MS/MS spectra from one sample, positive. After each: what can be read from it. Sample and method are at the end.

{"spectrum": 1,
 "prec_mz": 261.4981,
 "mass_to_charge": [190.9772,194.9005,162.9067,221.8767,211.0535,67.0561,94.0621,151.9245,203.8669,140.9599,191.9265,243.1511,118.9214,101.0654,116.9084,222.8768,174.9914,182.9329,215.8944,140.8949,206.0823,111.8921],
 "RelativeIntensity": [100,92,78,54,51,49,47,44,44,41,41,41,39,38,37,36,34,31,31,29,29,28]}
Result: Reads as multiply charged ion. Another ion of the same compound would help confirm this. Elutes at 181 s. CE 15.

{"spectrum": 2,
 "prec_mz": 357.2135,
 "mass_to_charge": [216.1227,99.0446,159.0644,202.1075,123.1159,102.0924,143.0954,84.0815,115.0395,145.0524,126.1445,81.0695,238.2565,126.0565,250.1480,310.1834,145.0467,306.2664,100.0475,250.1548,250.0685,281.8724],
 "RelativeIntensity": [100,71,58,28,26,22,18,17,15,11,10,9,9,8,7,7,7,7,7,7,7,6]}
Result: Reads as multiply charged ion. Another ion of the same compound would help confirm this. Elutes at 184 s. CE 15.

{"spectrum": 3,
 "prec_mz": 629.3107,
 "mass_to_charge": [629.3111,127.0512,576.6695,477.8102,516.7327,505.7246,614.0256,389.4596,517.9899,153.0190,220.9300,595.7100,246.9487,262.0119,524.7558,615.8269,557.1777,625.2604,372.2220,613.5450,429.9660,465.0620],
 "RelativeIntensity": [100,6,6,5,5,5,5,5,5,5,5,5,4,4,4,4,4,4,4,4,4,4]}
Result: Best ion formula, uncertain: C26H54KO14+. Another ion of the same compound would help confirm this. Elutes at 197 s. CE 15.

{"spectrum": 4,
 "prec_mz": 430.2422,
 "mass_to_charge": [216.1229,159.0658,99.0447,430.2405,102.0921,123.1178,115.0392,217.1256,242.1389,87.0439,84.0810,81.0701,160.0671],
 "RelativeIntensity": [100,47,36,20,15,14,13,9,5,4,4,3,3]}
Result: Likely COC(=O)CCC(=O)OCCN1C(C)(C)CC(OC(=O)CCC(=O)OC)CC1(C)C (C21H35NO8, [M+H]+). Class: Carboxylic acids and derivatives. Elutes at 196 s. CE 15.
Peak formulas, by exact mass: 84.0810 C5H10N+ tetrahydropyridinium (piperidine type); 87.0439 C4H7O2+ (*CCC(=O)OC); 99.0447 C5H7O2+; 102.0921 C5H12NO+; 115.0392 C5H7O3+ (*C(=O)CCC(=O)OC); 123.1178 C9H15+; 159.0658 C7H11O4+ (*CCOC(=O)CCC(=O)OC); 216.1229 C10H18NO4+; 242.1389 C12H20NO4+ loss of C9H16O4; 430.2405 C21H36NO8+ (precursor)
Chance of each structure for C21H35NO8 [M+H]+: COC(=O)CCC(=O)OCCN1C(C)(C)CC(OC(=O)CCC(=O)OC)CC1(C)C, p=0.78; not listed, p=0.22

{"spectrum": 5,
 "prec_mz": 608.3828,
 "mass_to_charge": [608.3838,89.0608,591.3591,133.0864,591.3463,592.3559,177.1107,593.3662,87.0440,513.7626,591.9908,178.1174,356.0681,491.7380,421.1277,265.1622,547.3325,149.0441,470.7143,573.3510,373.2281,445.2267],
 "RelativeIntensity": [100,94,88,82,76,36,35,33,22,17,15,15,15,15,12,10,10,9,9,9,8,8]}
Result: Best ion formula, uncertain: C26H58NO14+. Class: Organooxygen compounds. Elutes at 193 s. CE 15.
Peak formulas, by exact mass: 87.0440 C4H7O2+; 89.0608 C4H9O2+; 133.0864 C6H13O3+; 149.0441 C5H9O5+; 547.3325 C24H51O13+ loss of C2H7NO; 573.3510 C26H53O13+ loss of H2O + NH3; 591.3591 C26H55O14+ loss of NH3; 592.3559 C25H54NO14+ loss of CH4; 608.3838 C26H58NO14+ (precursor)

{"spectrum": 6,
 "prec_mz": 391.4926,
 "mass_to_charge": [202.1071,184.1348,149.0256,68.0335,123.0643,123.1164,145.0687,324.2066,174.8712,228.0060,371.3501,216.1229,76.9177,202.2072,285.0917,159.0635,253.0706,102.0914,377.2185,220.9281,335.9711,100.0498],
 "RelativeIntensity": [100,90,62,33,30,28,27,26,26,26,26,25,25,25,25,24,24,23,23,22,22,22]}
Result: Unknown. The spectrum may be mixed. Elutes at 167 s. CE 15.

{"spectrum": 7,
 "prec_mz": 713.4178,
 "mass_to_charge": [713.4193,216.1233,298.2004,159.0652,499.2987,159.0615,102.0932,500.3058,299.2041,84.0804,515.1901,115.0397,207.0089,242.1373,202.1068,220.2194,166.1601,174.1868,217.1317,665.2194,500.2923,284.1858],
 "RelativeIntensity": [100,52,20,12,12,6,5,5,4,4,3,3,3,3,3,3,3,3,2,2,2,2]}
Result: Best ion formula, uncertain: C36H61N2O12+. Elutes at 188 s. CE 15.
Peak formulas, by exact mass: 84.0804 C5H10N+; 115.0397 C5H7O3+; 159.0652 C7H11O4+; 166.1601 C11H20N+; 174.1868 C10H24NO+; 202.1068 C9H16NO4+; 216.1233 C10H18NO4+; 242.1373 C12H20NO4+; 298.2004 C16H28NO4+; 500.3058 C22H46NO11+; 515.1901 C22H31N2O12+ loss of C14H30; 713.4193 C36H61N2O12+ (precursor)

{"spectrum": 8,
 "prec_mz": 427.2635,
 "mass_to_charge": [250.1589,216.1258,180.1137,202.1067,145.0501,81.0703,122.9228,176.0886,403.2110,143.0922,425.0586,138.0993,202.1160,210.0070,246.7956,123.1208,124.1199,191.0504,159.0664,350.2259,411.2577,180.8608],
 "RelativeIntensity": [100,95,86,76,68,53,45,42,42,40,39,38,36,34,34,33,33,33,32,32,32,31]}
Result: Unknown. The spectrum may be mixed. Elutes at 183 s. CE 15.

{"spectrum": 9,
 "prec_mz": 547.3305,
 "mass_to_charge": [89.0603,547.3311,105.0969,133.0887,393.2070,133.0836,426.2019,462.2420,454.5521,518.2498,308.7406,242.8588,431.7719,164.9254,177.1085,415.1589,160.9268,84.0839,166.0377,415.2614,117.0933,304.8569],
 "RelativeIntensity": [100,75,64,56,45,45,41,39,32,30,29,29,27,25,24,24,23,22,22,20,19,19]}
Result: Ion formula C24H51O13+; adduct and structure open. Another ion of the same compound would help confirm this. Some main peaks are unassigned, so the spectrum may be mixed. Elutes at 177 s. CE 15.

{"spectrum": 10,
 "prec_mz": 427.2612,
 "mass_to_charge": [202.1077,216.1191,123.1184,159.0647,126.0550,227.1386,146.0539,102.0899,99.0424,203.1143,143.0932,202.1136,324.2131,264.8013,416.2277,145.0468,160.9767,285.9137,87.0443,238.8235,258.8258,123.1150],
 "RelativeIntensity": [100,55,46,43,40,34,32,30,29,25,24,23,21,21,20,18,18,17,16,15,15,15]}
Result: No annotation. The spectrum may be mixed. Elutes at 162 s. CE 15.

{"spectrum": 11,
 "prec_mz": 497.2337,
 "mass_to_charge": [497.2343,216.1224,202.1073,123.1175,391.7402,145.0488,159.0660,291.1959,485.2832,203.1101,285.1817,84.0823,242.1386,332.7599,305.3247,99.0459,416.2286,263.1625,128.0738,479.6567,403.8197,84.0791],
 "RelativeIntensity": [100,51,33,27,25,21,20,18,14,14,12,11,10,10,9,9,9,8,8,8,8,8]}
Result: No annotation. Elutes at 160 s. CE 15.

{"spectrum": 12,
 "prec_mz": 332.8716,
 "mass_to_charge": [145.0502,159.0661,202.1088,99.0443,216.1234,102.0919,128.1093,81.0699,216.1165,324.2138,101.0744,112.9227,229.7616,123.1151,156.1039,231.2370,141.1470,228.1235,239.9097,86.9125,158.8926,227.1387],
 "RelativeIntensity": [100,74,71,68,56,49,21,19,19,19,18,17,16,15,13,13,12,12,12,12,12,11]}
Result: Reads as multiply charged ion. Another ion of the same compound would help confirm this. The spectrum may be mixed. Elutes at 179 s. CE 15.

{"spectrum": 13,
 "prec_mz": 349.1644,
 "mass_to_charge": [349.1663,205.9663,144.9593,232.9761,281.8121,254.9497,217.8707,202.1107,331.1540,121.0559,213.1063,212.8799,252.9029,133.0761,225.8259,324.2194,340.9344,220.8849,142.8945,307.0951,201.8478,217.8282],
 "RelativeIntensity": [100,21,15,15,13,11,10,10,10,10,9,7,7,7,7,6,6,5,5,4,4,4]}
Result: Losses from the precursor: H2O to 331.1540. Elutes at 185 s. CE 15.

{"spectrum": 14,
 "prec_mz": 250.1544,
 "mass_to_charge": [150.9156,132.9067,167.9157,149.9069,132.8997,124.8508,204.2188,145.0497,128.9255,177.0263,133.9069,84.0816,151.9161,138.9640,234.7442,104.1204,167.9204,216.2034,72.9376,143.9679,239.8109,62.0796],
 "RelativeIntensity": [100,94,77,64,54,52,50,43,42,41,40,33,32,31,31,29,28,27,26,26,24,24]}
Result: Reads as multiply charged ion. Another ion of the same compound would help confirm this. Elutes at 187 s. CE 15.

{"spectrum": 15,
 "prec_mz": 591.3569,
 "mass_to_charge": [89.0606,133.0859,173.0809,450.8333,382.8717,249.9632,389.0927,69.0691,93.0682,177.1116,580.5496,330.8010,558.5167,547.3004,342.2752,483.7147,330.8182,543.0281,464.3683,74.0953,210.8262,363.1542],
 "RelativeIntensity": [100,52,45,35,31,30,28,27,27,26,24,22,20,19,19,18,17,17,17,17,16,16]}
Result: Likely HO-PEG13-OH, OCCOCCOCCOCCOCCOCCOCCOCCOCCOCCOCCOCCOCCO (C26H54O14, [M+H]+). Some main peaks are unassigned, so the spectrum may be mixed. Elutes at 194 s. CE 15.

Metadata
MS platform: Waters SYNAPT G2-S
